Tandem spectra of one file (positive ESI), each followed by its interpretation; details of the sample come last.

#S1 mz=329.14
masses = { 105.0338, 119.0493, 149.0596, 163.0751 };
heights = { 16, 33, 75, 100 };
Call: No confident match or formula. tR 306 s.

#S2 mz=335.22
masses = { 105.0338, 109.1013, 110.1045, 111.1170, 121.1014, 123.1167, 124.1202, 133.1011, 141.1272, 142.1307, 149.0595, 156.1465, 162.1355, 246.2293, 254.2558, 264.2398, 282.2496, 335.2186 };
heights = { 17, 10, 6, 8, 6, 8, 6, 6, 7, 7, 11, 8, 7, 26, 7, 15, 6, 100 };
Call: By mass alone: 141.1272 C9H17O+, 133.1011 C10H13+, 123.1167 C9H15+, 121.1014 C9H13+, 111.1170 C8H15+, 109.1013 C8H13+. tR 304 s.

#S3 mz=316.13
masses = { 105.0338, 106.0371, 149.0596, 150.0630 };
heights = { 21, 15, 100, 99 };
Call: Unknown. tR 305 s.

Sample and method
Listed for the study as a whole: Homo sapiens, Felis catus
Acquired on: qExactive
Preparation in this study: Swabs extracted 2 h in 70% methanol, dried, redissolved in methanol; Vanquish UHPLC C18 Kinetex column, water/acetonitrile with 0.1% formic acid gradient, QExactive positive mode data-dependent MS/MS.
Extract: 70% methanol swab extract
Method: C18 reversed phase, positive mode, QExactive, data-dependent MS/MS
Title: Fermentation Festival Samples GNPS
Tags: Fermentation
